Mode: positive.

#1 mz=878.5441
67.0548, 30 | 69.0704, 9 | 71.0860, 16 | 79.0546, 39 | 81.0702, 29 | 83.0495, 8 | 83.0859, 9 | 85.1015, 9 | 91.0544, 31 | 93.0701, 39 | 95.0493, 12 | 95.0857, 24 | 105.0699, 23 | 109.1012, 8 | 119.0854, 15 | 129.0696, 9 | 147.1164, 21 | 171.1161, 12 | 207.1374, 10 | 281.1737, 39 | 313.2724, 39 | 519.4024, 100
C44H80NO16+; most likely C44H76O16 as [M+NH4]+. No structure assigned. (p = 0.77). CE 27.5.
Annotated peaks: 67.0548 = C5H7+ | 69.0704 = C5H9+ | 71.0860 = C5H11+ | 79.0546 = C6H7+ | 81.0702 = C6H9+ | 83.0495 = C5H7O+ | 83.0859 = C6H11+ | 85.1015 = C6H13+ | 91.0544 = C7H7+ | 93.0701 = C7H9+ | 95.0493 = C6H7O+ | 95.0857 = C7H11+ | 105.0699 = C8H9+ | 109.1012 = C8H13+ | 119.0854 = C9H11+ | 129.0696 = C10H9+ | 147.1164 = C11H15+ | 171.1161 = C13H15+ | 207.1374 = C13H19O2+ | 281.1737 = C16H25O4+ | 313.2724 = C19H37O3+ | 519.4024 = C32H55O5+

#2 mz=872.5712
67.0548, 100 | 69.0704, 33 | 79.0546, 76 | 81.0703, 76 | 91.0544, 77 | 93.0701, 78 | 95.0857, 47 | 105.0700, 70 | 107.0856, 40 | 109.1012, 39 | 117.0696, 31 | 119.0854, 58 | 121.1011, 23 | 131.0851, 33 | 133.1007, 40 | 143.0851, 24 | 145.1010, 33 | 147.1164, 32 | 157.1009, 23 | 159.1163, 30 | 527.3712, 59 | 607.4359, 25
Low-mass fragments fit 159.1163 C12H15+, 157.1009 C12H13+, 147.1164 C11H15+, 145.1010 C11H13+, 143.0851 C11H11+, 133.1007 C10H13+, 131.0851 C10H11+, 121.1011 C9H13+, 119.0854 C9H11+, 117.0696 C9H9+, 109.1012 C8H13+, 107.0856 C8H11+, 105.0700 C8H9+, 95.0857 C7H11+, 93.0701 C7H9+, 91.0544 C7H7+, 81.0703 C6H9+, 79.0546 C6H7+. Often a marker: 91.0544 (benzyl or tropylium); isomers are possible. CE 27.5.

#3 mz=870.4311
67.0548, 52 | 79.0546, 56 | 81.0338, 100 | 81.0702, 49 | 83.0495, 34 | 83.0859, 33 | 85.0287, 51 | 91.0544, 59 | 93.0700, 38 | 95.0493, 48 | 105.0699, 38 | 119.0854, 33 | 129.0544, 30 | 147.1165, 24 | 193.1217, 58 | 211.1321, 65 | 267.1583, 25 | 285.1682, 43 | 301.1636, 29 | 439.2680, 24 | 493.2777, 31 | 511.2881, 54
Ion formula probably C39H68NO20+. CE 27.5.
Annotated peaks: 67.0548 = C5H7+ | 79.0546 = C6H7+ | 81.0338 = C5H5O+ | 81.0702 = C6H9+ | 83.0495 = C5H7O+ | 83.0859 = C6H11+ | 85.0287 = C4H5O2+ | 91.0544 = C7H7+ | 93.0700 = C7H9+ | 95.0493 = C6H7O+ | 105.0699 = C8H9+ | 119.0854 = C9H11+ | 129.0544 = C6H9O3+ | 147.1165 = C11H15+ | 193.1217 = C12H17O2+ | 211.1321 = C12H19O3+ | 267.1583 = C15H23O4+ | 301.1636 = C15H25O6+ | 439.2680 = C24H39O7+ | 493.2777 = C27H41O8+ | 511.2881 = C27H43O9+

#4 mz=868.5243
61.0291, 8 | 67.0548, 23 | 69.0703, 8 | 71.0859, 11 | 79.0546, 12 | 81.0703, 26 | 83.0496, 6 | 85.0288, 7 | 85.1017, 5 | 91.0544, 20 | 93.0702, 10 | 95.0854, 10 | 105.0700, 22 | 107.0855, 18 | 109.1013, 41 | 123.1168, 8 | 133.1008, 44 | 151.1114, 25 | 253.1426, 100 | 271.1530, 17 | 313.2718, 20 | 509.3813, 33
Low-mass fragments fit 151.1114 C10H15O+, 133.1008 C10H13+, 123.1168 C9H15+, 109.1013 C8H13+, 107.0855 C8H11+, 105.0700 C8H9+, 95.0854 C7H11+, 93.0702 C7H9+, 91.0544 C7H7+, 85.0288 C4H5O2+, 83.0496 C5H7O+, 81.0703 C6H9+, 79.0546 C6H7+, 71.0859 C5H11+, 69.0703 C5H9+. Often a marker: 91.0544 (benzyl or tropylium); isomers are possible. CE 27.5.

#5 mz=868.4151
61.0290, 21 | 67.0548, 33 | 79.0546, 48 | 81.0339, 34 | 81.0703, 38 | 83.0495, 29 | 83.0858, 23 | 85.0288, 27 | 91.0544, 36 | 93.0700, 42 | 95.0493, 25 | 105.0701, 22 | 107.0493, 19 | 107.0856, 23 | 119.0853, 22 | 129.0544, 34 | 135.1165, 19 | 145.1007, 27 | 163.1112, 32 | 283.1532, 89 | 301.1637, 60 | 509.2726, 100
Low-mass fragments fit 163.1112 C11H15O+, 145.1007 C11H13+, 135.1165 C10H15+, 129.0544 C6H9O3+, 119.0853 C9H11+, 107.0856 C8H11+, 107.0493 C7H7O+, 105.0701 C8H9+, 95.0493 C6H7O+, 93.0700 C7H9+, 91.0544 C7H7+, 85.0288 C4H5O2+, 83.0858 C6H11+, 83.0495 C5H7O+, 81.0703 C6H9+, 81.0339 C5H5O+, 79.0546 C6H7+. Often a marker: 91.0544 (benzyl or tropylium); isomers are possible. CE 27.5.

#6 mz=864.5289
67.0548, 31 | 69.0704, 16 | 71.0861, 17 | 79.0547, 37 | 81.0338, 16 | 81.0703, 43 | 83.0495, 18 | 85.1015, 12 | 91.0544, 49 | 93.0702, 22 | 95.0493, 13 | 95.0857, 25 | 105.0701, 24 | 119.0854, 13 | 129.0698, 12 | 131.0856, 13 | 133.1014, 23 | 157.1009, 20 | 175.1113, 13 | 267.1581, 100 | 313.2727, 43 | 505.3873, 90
Low-mass fragments fit 157.1009 C12H13+, 133.1014 C10H13+, 131.0856 C10H11+, 129.0698 C10H9+, 119.0854 C9H11+, 105.0701 C8H9+, 95.0857 C7H11+, 95.0493 C6H7O+, 93.0702 C7H9+, 91.0544 C7H7+, 85.1015 C6H13+, 83.0495 C5H7O+, 81.0703 C6H9+, 81.0338 C5H5O+, 79.0547 C6H7+, 69.0704 C5H9+. Often a marker: 91.0544 (benzyl or tropylium); isomers are possible. CE 27.5.

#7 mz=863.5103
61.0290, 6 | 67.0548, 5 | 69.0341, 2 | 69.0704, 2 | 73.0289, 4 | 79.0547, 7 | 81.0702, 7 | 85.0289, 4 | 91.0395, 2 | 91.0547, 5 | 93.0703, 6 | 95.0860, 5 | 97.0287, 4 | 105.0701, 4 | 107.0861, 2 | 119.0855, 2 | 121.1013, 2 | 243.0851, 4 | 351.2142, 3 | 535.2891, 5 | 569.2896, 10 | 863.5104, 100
Low-mass fragments fit 121.1013 C9H13+, 119.0855 C9H11+, 105.0701 C8H9+, 97.0287 C5H5O2+, 95.0860 C7H11+, 93.0703 C7H9+, 91.0547 C7H7+, 81.0702 C6H9+, 79.0547 C6H7+, 73.0289 C3H5O2+, 69.0704 C5H9+. Often a marker: 91.0547 (benzyl or tropylium); isomers are possible. CE 27.5.

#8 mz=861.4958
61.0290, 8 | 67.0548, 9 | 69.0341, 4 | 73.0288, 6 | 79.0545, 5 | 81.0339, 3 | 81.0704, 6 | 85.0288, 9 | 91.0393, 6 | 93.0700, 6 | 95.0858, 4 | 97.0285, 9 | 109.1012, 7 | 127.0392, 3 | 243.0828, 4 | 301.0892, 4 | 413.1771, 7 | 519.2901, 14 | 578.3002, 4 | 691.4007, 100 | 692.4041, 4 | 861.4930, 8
Low-mass fragments fit 109.1012 C8H13+, 97.0285 C5H5O2+, 93.0700 C7H9+, 91.0393 C3H7O3+, 85.0288 C4H5O2+, 81.0704 C6H9+, 73.0288 C3H5O2+. CE 27.5.

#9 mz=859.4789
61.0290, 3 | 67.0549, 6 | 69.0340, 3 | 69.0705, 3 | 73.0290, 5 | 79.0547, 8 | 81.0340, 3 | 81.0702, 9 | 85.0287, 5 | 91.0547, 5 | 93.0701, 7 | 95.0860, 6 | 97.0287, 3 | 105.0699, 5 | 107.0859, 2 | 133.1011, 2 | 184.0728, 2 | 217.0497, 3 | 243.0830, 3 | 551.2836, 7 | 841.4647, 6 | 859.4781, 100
Ion formula probably C45H72NaO14+. (p = 0.65). CE 27.5.
Annotated peaks: 61.0290 = C2H5O2+ | 67.0549 = C5H7+ | 69.0340 = C4H5O+ | 69.0705 = C5H9+ | 73.0290 = C3H5O2+ | 79.0547 = C6H7+ | 81.0340 = C5H5O+ | 81.0702 = C6H9+ | 85.0287 = C4H5O2+ | 91.0547 = C7H7+ | 93.0701 = C7H9+ | 95.0860 = C7H11+ | 97.0287 = C5H5O2+ | 105.0699 = C8H9+ | 107.0859 = C8H11+ | 133.1011 = C10H13+ | 184.0728 = C9H12O4+• | 217.0497 = C12H9O4+ | 243.0830 = C9H16NaO6+ | 859.4781 = C45H72NaO14+ precursor

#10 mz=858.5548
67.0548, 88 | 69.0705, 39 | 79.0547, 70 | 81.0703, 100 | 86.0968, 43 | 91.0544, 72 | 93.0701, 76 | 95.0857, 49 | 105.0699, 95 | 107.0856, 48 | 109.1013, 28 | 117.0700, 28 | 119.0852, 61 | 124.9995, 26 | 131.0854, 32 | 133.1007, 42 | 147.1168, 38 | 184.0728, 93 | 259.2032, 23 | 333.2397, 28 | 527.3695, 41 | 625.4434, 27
Low-mass fragments fit 147.1168 C11H15+, 133.1007 C10H13+, 131.0854 C10H11+, 119.0852 C9H11+, 117.0700 C9H9+, 109.1013 C8H13+, 107.0856 C8H11+, 105.0699 C8H9+, 95.0857 C7H11+, 93.0701 C7H9+, 91.0544 C7H7+, 86.0968 C5H12N+, 81.0703 C6H9+, 79.0547 C6H7+. Often a marker: 91.0544 (benzyl or tropylium); isomers are possible. CE 27.5.

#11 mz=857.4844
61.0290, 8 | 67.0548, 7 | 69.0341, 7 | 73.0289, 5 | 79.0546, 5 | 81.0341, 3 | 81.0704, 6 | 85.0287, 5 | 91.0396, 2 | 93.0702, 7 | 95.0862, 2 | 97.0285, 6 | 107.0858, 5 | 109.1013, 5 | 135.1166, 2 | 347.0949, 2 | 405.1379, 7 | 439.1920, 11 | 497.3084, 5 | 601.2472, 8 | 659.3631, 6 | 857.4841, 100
Low-mass fragments fit 135.1166 C10H15+, 109.1013 C8H13+, 107.0858 C8H11+, 97.0285 C5H5O2+, 93.0702 C7H9+, 85.0287 C4H5O2+, 81.0704 C6H9+, 79.0546 C6H7+. CE 27.5.

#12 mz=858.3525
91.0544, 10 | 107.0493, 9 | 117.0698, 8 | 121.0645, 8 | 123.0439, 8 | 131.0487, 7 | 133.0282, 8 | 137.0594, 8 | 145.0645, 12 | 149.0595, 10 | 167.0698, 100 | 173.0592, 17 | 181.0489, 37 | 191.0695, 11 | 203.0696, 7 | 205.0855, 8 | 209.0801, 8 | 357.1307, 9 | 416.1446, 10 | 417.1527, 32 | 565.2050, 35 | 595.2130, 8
Tentatively COc1cc(C(O)C(CO)Oc2c(OC)cc(C(O)C(CO)Oc3c(OC)cc(C4OCC5C(c6cc(OC)c(O)c(OC)c6)OCC45)cc3OC)cc2OC)ccc1O or a related isomer (C43H52O17, [M+NH4]+). Class: Furanoid lignans. (p = 0.51). CE 27.5.
Annotated peaks: 91.0544 = C7H7+ | 107.0493 = C7H7O+ | 117.0698 = C9H9+ | 121.0645 = C8H9O+ | 123.0439 = C7H7O2+ | 131.0487 = C9H7O+ | 133.0282 = C8H5O2+ | 137.0594 = C8H9O2+ | 145.0645 = C10H9O+ | 149.0595 = C9H9O2+ | 167.0698 = C9H11O3+ | 173.0592 = C11H9O2+ | 181.0489 = C9H9O4+ | 191.0695 = C11H11O3+ | 203.0696 = C12H11O3+ | 205.0855 = C12H13O3+ | 209.0801 = C11H13O4+ | 416.1446 = C22H24O8+• | 417.1527 = C22H25O8+ | 565.2050 = C31H33O10+
Chance of each structure for C43H52O17 [M+NH4]+: COc1cc(C(O)C(CO)Oc2c(OC)cc(C(O)C(CO)Oc3c(OC)cc(C4OCC5C(c6cc(OC)c(O)c(OC)c6)OCC45)cc3OC)cc2OC)ccc1O: 0.13 | 5'-Methoxyhedyotisol A, COc1cc(C(O)C(CO)Oc2c(OC)cc(C3OCC4C(c5cc(OC)c(OC(CO)C(O)c6cc(OC)c(O)c(OC)c6)c(OC)c5)OCC34)cc2OC)ccc1O: 0.08 | COc1ccc(C(O)C(CO)Oc2c(OC)cc(C3OCC4C(c5cc(OC)c(OC(CO)C(O)c6cc(OC)c(O)c(OC)c6)c(OC)c5)OCC34)cc2OC)cc1O: 0.05 | something else: 0.74

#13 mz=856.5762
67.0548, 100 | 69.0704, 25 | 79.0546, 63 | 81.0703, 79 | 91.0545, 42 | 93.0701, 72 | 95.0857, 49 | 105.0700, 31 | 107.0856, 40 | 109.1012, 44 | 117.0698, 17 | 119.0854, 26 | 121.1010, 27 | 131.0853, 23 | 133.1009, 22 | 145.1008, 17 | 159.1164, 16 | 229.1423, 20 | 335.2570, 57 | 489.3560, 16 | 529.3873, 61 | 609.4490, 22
Low-mass fragments fit 159.1164 C12H15+, 145.1008 C11H13+, 133.1009 C10H13+, 131.0853 C10H11+, 121.1010 C9H13+, 119.0854 C9H11+, 117.0698 C9H9+, 109.1012 C8H13+, 107.0856 C8H11+, 105.0700 C8H9+, 95.0857 C7H11+, 93.0701 C7H9+, 91.0545 C7H7+, 81.0703 C6H9+, 79.0546 C6H7+. Often a marker: 91.0545 (benzyl or tropylium); isomers are possible. CE 27.5.

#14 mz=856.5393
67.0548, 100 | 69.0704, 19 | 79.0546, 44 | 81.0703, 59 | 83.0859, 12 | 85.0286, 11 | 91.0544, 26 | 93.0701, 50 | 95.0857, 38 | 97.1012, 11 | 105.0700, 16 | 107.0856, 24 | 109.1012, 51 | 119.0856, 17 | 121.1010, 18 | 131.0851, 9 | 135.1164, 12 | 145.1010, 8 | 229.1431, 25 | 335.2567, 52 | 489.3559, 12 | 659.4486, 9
Low-mass fragments fit 145.1010 C11H13+, 135.1164 C10H15+, 131.0851 C10H11+, 121.1010 C9H13+, 119.0856 C9H11+, 109.1012 C8H13+, 107.0856 C8H11+, 105.0700 C8H9+, 97.1012 C7H13+, 95.0857 C7H11+, 93.0701 C7H9+, 91.0544 C7H7+, 85.0286 C4H5O2+, 83.0859 C6H11+, 81.0703 C6H9+, 79.0546 C6H7+. Often a marker: 91.0544 (benzyl or tropylium); isomers are possible. CE 27.5.

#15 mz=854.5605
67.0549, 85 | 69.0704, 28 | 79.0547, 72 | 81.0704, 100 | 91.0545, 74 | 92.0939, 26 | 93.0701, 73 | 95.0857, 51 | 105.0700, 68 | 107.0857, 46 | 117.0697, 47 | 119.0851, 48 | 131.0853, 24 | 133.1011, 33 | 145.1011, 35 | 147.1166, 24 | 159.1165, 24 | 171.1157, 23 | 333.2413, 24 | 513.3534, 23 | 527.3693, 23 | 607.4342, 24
Low-mass fragments fit 159.1165 C12H15+, 147.1166 C11H15+, 145.1011 C11H13+, 133.1011 C10H13+, 131.0853 C10H11+, 119.0851 C9H11+, 117.0697 C9H9+, 107.0857 C8H11+, 105.0700 C8H9+, 95.0857 C7H11+, 93.0701 C7H9+, 91.0545 C7H7+, 81.0704 C6H9+, 79.0547 C6H7+, 69.0704 C5H9+. Often a marker: 91.0545 (benzyl or tropylium); isomers are possible. CE 27.5.

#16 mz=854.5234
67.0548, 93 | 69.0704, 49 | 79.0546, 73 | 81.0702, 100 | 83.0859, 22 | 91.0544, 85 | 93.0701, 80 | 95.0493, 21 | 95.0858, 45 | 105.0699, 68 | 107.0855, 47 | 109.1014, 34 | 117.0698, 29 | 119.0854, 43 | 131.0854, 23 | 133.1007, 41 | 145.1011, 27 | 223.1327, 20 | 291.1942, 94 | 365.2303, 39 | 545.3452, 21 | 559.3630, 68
Low-mass fragments fit 145.1011 C11H13+, 133.1007 C10H13+, 131.0854 C10H11+, 119.0854 C9H11+, 117.0698 C9H9+, 109.1014 C8H13+, 107.0855 C8H11+, 105.0699 C8H9+, 95.0858 C7H11+, 95.0493 C6H7O+, 93.0701 C7H9+, 91.0544 C7H7+, 83.0859 C6H11+, 81.0702 C6H9+, 79.0546 C6H7+. Often a marker: 91.0544 (benzyl or tropylium); isomers are possible. CE 27.5.

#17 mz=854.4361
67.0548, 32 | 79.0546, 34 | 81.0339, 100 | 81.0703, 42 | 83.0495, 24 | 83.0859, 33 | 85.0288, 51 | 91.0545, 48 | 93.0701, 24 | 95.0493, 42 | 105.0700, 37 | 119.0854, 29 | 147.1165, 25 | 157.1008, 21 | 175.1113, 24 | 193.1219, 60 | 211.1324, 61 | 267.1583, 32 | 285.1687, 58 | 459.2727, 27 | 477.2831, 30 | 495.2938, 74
Ion formula probably C39H68NO19+. (p = 0.63). CE 27.5.
Annotated peaks: 67.0548 = C5H7+ | 79.0546 = C6H7+ | 81.0339 = C5H5O+ | 81.0703 = C6H9+ | 83.0495 = C5H7O+ | 83.0859 = C6H11+ | 85.0288 = C4H5O2+ | 91.0545 = C7H7+ | 93.0701 = C7H9+ | 95.0493 = C6H7O+ | 105.0700 = C8H9+ | 119.0854 = C9H11+ | 147.1165 = C11H15+ | 157.1008 = C12H13+ | 175.1113 = C12H15O+ | 193.1219 = C12H17O2+ | 211.1324 = C12H19O3+ | 267.1583 = C15H23O4+ | 285.1687 = C15H25O5+ | 459.2727 = C27H39O6+ | 477.2831 = C27H41O7+ | 495.2938 = C27H43O8+

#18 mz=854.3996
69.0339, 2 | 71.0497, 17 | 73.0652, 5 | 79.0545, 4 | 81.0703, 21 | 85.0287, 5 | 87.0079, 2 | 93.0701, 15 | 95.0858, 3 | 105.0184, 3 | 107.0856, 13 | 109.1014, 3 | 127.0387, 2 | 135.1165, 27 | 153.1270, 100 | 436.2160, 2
Low-mass fragments fit 153.1270 C10H17O+, 135.1165 C10H15+, 107.0856 C8H11+, 93.0701 C7H9+, 85.0287 C4H5O2+, 81.0703 C6H9+, 71.0497 C4H7O+. CE 27.5.

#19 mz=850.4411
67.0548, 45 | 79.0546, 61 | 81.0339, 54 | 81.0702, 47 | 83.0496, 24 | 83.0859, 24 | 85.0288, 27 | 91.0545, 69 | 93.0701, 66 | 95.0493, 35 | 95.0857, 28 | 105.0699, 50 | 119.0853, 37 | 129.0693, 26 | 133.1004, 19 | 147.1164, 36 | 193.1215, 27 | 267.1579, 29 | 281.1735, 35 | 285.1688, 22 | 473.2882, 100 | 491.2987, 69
C40H68NO18+; most likely C40H64O18 as [M+NH4]+. No structure assigned. (p = 0.85). CE 27.5.
Annotated peaks: 67.0548 = C5H7+ | 79.0546 = C6H7+ | 81.0339 = C5H5O+ | 81.0702 = C6H9+ | 83.0496 = C5H7O+ | 83.0859 = C6H11+ | 85.0288 = C4H5O2+ | 91.0545 = C7H7+ | 93.0701 = C7H9+ | 95.0493 = C6H7O+ | 95.0857 = C7H11+ | 105.0699 = C8H9+ | 119.0853 = C9H11+ | 129.0693 = C10H9+ | 133.1004 = C10H13+ | 147.1164 = C11H15+ | 193.1215 = C12H17O2+ | 267.1579 = C15H23O4+ | 281.1735 = C16H25O4+ | 285.1688 = C15H25O5+ | 473.2882 = C28H41O6+ | 491.2987 = C28H43O7+

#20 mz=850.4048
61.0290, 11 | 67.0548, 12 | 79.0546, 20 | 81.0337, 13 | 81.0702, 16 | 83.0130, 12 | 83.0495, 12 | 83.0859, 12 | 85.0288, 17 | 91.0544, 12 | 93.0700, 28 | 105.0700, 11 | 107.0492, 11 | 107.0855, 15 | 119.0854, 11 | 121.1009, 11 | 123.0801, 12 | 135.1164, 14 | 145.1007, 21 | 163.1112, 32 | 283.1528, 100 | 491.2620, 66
C39H64NO19+; most likely C39H60O19 as [M+NH4]+. No structure assigned. (p = 0.81). CE 27.5.
Annotated peaks: 61.0290 = C2H5O2+ | 67.0548 = C5H7+ | 79.0546 = C6H7+ | 81.0337 = C5H5O+ | 81.0702 = C6H9+ | 83.0130 = C4H3O2+ | 83.0495 = C5H7O+ | 83.0859 = C6H11+ | 85.0288 = C4H5O2+ | 91.0544 = C7H7+ | 93.0700 = C7H9+ | 105.0700 = C8H9+ | 107.0492 = C7H7O+ | 107.0855 = C8H11+ | 119.0854 = C9H11+ | 121.1009 = C9H13+ | 123.0801 = C8H11O+ | 135.1164 = C10H15+ | 145.1007 = C11H13+ | 163.1112 = C11H15O+ | 283.1528 = C15H23O5+ | 491.2620 = C27H39O8+

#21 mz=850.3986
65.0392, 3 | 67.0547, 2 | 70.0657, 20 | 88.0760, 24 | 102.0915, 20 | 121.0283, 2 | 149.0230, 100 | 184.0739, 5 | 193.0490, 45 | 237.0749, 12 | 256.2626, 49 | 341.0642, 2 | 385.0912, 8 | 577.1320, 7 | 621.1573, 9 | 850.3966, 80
Low-mass fragments fit 102.0915 C5H12NO+, 88.0760 C4H10NO+. CE 27.5.

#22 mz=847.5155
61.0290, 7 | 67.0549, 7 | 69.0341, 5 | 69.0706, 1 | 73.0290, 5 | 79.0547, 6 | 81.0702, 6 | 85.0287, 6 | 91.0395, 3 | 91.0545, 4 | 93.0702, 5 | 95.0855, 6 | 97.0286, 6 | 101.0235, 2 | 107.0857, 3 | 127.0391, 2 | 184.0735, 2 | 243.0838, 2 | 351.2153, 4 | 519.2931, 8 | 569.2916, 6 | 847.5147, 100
C45H76NaO13+; most likely C45H76O13 as [M+Na]+. No structure assigned. (p = 0.75). CE 27.5.
Annotated peaks: 61.0290 = C2H5O2+ | 67.0549 = C5H7+ | 69.0341 = C4H5O+ | 69.0706 = C5H9+ | 73.0290 = C3H5O2+ | 79.0547 = C6H7+ | 81.0702 = C6H9+ | 85.0287 = C4H5O2+ | 91.0395 = C3H7O3+ | 91.0545 = C7H7+ | 93.0702 = C7H9+ | 95.0855 = C7H11+ | 97.0286 = C5H5O2+ | 101.0235 = C4H5O3+ | 107.0857 = C8H11+ | 127.0391 = C6H7O3+ | 184.0735 = C9H12O4+• | 243.0838 = C9H16NaO6+ | 351.2153 = C20H31O5+ | 569.2916 = C27H46NaO11+ | 847.5147 = C45H76NaO13+ precursor

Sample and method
Organism listed for the study: Nerium oleander
Acquired on: Q Exactive
Project: Reference metabolome of Nerium oleander, several tissues, redundant spectra removed
